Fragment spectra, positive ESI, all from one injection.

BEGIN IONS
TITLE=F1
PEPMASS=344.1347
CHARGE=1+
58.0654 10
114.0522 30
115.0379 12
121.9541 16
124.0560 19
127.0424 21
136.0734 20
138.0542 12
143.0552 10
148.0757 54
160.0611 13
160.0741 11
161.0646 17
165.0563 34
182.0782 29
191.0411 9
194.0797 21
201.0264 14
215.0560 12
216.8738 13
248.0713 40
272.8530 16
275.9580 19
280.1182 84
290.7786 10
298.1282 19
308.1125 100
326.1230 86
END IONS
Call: Likely formula C15H21NO8 ([M+H]+, ion C15H22NO8+). Observed at 174 s.
Peak formulas, by exact mass: 326.1230 = C15H20NO7+ (loss of H2O); 308.1125 = C15H18NO6+ (loss of 2 H2O); 298.1282 = C14H20NO6+ (loss of CH2O2); 280.1182 = C14H18NO5+ (loss of CH2O2 + H2O); 215.0560 = C9H11O6+; 194.0797 = C10H12NO3+; 160.0611 = C6H10NO4+; 148.0757 = C9H10NO+; 138.0542 = C7H8NO2+; 115.0379 = C5H7O3+; 58.0654 = C3H8N+
Chance of each structure for C15H21NO8 [M+H]+: 0.22 O=C(O)C(Cc1ccc(O)cc1)NCC(=O)C(O)C(O)C(O)CO; 0.10 N-(1-deoxy-fructopyranos-1-yl)-tyrosine betaine, O=C(O)C(Cc1ccc(O)cc1)NCC1(O)OCC(O)C(O)C1O; 0.07 N-Fructosyl tyrosine, O=C(O)C(Cc1ccc(O)cc1)NCC1(O)OC(CO)C(O)C1O; 0.61 something else

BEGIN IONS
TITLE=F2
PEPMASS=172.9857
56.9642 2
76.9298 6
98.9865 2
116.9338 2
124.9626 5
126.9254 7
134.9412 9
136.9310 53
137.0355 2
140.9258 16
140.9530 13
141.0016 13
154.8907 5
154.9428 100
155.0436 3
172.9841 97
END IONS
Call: Reads as inorganic or metal-containing ion. Observed at 204 s.

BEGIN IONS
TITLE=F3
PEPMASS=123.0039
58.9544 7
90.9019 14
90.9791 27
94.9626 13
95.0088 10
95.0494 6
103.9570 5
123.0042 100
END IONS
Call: Reads as inorganic or metal-containing ion. Observed at 179 s.

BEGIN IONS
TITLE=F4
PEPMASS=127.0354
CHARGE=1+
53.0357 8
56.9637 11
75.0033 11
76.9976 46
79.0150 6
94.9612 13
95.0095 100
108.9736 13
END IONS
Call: Probably not a sample metabolite as such: magnesium adduct ion, MgC3H7N2O2+. This scan alone may not settle the call. Observed at 183 s.

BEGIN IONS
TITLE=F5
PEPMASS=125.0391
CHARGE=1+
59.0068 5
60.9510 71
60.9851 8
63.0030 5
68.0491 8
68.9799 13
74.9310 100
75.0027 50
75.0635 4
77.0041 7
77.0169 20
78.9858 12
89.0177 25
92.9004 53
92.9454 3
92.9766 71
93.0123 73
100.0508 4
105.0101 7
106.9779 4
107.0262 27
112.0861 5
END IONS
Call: Probably not a sample metabolite as such: aluminium adduct ion, AlC2H10O4+. This scan alone may not settle the call. Observed at 208 s.

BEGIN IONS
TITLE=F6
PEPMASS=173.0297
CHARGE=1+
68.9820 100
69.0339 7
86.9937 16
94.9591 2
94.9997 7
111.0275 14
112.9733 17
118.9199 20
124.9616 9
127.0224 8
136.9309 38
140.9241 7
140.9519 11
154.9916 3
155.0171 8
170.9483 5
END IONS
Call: Reads as inorganic or metal-containing ion. Observed at 173 s.

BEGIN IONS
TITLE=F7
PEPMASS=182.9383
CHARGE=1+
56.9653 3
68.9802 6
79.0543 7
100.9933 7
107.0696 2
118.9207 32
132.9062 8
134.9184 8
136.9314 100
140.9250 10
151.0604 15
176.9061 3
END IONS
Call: Reads as inorganic or metal-containing ion. Observed at 211 s.

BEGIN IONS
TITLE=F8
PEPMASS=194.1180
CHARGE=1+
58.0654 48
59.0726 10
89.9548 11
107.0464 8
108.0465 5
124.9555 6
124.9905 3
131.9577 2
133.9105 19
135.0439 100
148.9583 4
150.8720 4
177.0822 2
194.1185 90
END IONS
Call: The ion is C11H16NO2+. This scan alone may not settle the call. Observed at 190 s.
Peak formulas, by exact mass: 194.1185 = C11H16NO2+ (precursor); 135.0439 = C8H7O2+ (loss of C3H9N); 58.0654 = C3H8N+
Chance of each structure for C11H16NO2 [M]+: 0.47 (4-carboxyphenyl)methyl-trimethylazanium, C[N+](C)(C)Cc1ccc(C(=O)O)cc1; 0.04 (3-carboxyphenyl)methyl-trimethylazanium, C[N+](C)(C)Cc1cccc(C(=O)O)c1; 0.49 something else

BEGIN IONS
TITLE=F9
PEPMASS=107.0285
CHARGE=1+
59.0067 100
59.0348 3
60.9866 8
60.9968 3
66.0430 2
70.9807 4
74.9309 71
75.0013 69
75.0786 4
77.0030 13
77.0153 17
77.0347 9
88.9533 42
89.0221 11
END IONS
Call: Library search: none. Formula: undetermined. Neutral losses: CH4O to 75.0013. Observed at 180 s.

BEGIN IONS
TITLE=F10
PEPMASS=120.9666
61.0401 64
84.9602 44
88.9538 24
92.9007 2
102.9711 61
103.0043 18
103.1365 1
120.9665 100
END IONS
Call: Reads as inorganic or metal-containing ion. Observed at 205 s.

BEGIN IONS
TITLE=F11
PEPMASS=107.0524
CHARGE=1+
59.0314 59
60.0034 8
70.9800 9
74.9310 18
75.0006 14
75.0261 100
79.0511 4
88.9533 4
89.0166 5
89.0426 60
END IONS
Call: Tentative composition C4H11OS+. Observed at 190 s.
Peak formulas, by exact mass: 89.0426 = C4H9S+ (loss of H2O); 75.0261 = C3H7S+ (loss of CH4O)
Chance of each structure for C4H10OS [M+H]+: 0.35 Methionol, CSCCCO; 0.65 something else

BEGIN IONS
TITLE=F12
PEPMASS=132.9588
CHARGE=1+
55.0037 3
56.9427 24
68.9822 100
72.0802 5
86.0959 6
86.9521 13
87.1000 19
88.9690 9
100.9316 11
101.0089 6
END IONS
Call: Reads as inorganic or metal-containing ion. Observed at 187 s.

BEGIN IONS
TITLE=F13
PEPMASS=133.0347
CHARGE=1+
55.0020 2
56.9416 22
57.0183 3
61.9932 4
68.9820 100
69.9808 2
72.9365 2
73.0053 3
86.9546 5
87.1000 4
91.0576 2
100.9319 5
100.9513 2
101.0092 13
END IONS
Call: Probably not a sample metabolite as such: magnesium adduct ion, MgC3H9O4+. Observed at 201 s.

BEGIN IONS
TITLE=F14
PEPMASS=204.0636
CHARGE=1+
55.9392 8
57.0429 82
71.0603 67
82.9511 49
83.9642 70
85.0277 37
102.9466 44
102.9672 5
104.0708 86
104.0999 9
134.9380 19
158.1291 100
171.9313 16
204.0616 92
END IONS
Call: The ion is C9H11NNaO3+. This ion alone may not settle the call. Much of the strong signal is not assigned to this ion. Observed at 169 s.

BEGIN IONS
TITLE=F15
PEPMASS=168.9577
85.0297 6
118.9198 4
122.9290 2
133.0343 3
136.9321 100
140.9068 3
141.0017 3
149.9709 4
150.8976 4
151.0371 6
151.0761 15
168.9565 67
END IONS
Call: Reads as inorganic or metal-containing ion. Observed at 178 s.

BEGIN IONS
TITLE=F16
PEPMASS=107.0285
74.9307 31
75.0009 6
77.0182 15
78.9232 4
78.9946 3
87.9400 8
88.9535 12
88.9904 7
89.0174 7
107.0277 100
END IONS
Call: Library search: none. Formula: undetermined. Neutral losses: H2O to 89.0174, CH2O to 77.0182, CH4O to 75.0009. Observed at 212 s.

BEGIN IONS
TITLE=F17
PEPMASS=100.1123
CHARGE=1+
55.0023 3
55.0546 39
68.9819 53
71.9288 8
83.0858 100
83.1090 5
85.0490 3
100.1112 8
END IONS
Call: The ion is C6H14N+. This scan alone may not settle the call. Observed at 211 s.
Peak formulas, by exact mass: 100.1112 = C6H14N+ (precursor); 83.0858 = C6H11+ (loss of NH3); 55.0546 = C4H7+ (loss of C2H7N)

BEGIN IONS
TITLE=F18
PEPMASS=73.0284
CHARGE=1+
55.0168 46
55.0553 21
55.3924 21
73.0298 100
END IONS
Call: The ion is C3H5O2+. Possibly formed in the source. Observed at 166 s.
Peak formulas, by exact mass: 73.0298 = C3H5O2+ (precursor); 55.0168 = C3H3O+ (loss of H2O)

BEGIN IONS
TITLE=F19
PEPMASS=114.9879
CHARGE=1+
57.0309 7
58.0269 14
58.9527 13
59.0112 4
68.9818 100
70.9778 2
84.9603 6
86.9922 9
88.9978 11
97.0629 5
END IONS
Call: Reads as inorganic or metal-containing ion. Observed at 195 s.

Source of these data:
Sample origin: Mus musculus
MS platform: 6545 Q-TOF LC/MS
Study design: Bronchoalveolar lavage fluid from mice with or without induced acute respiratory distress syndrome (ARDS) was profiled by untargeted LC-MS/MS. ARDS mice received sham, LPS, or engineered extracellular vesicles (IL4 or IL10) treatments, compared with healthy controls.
Preparation in this study: BALF extracted with chloroform-methanol-water (1:3:1); Agilent 6545 Q-TOF, Poroshell 120 SB-C18 reversed-phase column, positive ESI mode, MS1 threshold 1E4, MS2 1E3.
Material: bronchoalveolar lavage fluid
Health: ARDS
Latitude and longitude as deposited: 40.00 N, 83.02 W
Extract: chloroform-methanol-water (1:3:1)
Treatment: ARDS, LPS
Project: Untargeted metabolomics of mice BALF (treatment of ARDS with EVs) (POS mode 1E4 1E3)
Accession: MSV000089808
